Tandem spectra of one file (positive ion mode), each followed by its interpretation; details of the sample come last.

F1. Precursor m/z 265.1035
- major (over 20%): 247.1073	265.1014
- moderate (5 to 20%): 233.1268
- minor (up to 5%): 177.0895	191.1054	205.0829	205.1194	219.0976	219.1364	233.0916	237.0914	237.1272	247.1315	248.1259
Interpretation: Ion formula probably C12H18NaO5+. This ion alone may not settle the call. It comes off at 244 s.

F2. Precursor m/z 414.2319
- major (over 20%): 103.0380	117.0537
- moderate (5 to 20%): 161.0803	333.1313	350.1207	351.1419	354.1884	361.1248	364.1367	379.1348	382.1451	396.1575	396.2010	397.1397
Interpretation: Ion formula C17H36NO10+; adduct and structure open. This scan alone may not settle the call. It comes off at 225 s.

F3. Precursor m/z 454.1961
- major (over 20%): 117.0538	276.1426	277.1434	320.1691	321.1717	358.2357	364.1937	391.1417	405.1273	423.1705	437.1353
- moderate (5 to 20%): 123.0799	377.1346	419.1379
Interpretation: Low-mass fragments fit 123.0799 C8H11O+, 117.0538 C5H9O3+. No confident formula. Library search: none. It comes off at 224 s.

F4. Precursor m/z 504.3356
- major (over 20%): 89.0589 [C4H9O2+]	133.0850 [C6H13O3+]	177.1110 [C8H17O4+]
- moderate (5 to 20%): 87.0433 [C4H7O2+]	107.0694 [C4H11O3+]	134.0883
- minor (up to 5%): 90.0622	131.0695	151.0957	175.0952	178.1144	221.1369	239.1475	459.2762
Interpretation: Tentatively CCOCCOCCOCCOCCOCCOCCOCCOCCOCCOCCO (C22H46O11, [M+NH4]+). Likely class: Organooxygen compounds. It comes off at 220 s.
Chance of each structure for C22H46O11 [M+NH4]+: CCOCCOCCOCCOCCOCCOCCOCCOCCOCCOCCO: 64%; OCCOCCOCCOCCOCCCCOCCOCCOCCOCCOCCO: 3%; not listed: 33%

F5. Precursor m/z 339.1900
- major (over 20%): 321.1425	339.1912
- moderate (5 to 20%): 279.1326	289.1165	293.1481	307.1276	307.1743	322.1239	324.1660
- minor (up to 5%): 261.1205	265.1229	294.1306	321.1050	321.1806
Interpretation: Losses from the precursor: C2H7N to 294.1306, C2H6O to 293.1481. No confident formula. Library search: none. It comes off at 214 s.

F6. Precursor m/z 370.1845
- major (over 20%): 238.1061 [C12H16NO4+]	370.1839 [C18H28NO7+ precursor]
- moderate (5 to 20%): 117.0538 [C5H9O3+]
- minor (up to 5%): 178.0852 [C10H12NO2+]	192.1006 [C11H14NO2+]	254.1373	278.1006	296.1497	306.1321	320.1107	334.1259	338.1209	352.1390	352.1759
Interpretation: Ion formula probably C18H28NO7+. It comes off at 213 s.

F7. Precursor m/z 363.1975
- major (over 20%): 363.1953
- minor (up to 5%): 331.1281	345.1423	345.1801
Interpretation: Ion formula C15H32NaO8+; adduct and structure open. This ion alone may not settle the call. It comes off at 217 s.

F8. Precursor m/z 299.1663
- major (over 20%): 299.1656 [C16H27O3S+ precursor]
- moderate (5 to 20%): 95.0847 [C7H11+]	123.1159 [C9H15+]	131.0152 [C5H7O2S+]	143.0152 [C6H7O2S+]	163.0743 [C10H11O2+]	163.1470 [C12H19+]	173.1314 [C13H17+]	233.1520 [C15H21O2+]
- minor (up to 5%): 81.0692 [C6H9+]	93.0690 [C7H9+]	107.0846 [C8H11+]	149.1315 [C11H17+]	187.1469 [C14H19+]
Interpretation: Ion formula probably C16H27O3S+. It comes off at 228 s.

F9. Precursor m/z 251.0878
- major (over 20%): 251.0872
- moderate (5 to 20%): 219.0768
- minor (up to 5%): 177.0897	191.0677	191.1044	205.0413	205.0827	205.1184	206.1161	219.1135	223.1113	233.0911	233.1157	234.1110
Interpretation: Ion formula probably C11H16NaO5+. This ion alone may not settle the call. It comes off at 231 s.

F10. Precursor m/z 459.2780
- major (over 20%): 89.0588 [C4H9O2+]	133.0850 [C6H13O3+]
- moderate (5 to 20%): 54.0143	60.0811	69.9983	87.0436 [C4H7O2+]	126.0021	147.0291	162.0303	174.8821	177.1120	304.1144	441.2006	447.7823
Interpretation: Likely decaethylene glycol, OCCOCCOCCOCCOCCOCCOCCOCCOCCOCCO (C20H42O11, [M+H]+). This scan alone may not settle the call. It comes off at 220 s.
Chance of each structure for C20H42O11 [M+H]+: decaethylene glycol, OCCOCCOCCOCCOCCOCCOCCOCCOCCOCCO: 75%; not listed: 25%

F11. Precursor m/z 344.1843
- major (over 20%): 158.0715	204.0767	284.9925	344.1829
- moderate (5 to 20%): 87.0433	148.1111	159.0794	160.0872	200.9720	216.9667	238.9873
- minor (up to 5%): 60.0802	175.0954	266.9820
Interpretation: Low-mass fragments fit 148.1111 C10H14N+, 87.0433 C4H7O2+. No confident formula. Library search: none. It comes off at 219 s.

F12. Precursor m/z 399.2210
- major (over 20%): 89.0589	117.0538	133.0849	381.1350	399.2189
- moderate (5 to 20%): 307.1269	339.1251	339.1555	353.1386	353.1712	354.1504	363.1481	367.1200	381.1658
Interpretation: C17H35O10+; most likely C17H34O10 as [M+H]+. No structure assigned. It comes off at 236 s.

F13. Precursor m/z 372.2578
- major (over 20%): 87.0433 [C4H7O2+]	89.0588 [C4H9O2+]	117.0536 [C5H9O3+]	133.0848 [C6H13O3+]
- moderate (5 to 20%): 161.0796 [C7H13O4+]	175.0952 [C8H15O4+]	177.1110 [C8H17O4+]	259.1997	355.2552
- minor (up to 5%): 118.0569	131.0690 [C6H11O3+]	242.1721	327.1250	355.1216
Interpretation: C16H38NO8+; most likely C16H34O8 as [M+NH4]+. No structure assigned. It comes off at 218 s.

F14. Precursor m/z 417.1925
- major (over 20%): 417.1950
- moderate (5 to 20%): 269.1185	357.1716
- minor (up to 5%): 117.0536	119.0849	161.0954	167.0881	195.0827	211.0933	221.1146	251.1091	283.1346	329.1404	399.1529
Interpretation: Losses from the precursor: C2H4O2 to 357.1716. Low-mass fragments fit 119.0849 C9H11+, 117.0536 C5H9O3+. No confident formula. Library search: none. It comes off at 227 s.

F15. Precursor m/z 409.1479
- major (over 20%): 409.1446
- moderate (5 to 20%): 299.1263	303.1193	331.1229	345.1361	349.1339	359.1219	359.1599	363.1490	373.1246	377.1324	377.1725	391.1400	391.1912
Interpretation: Ion formula probably C20H25O9+. It comes off at 246 s.

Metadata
Source given for the study: environmental samples
Instrument: LTQ Orbitrap Elite
Material: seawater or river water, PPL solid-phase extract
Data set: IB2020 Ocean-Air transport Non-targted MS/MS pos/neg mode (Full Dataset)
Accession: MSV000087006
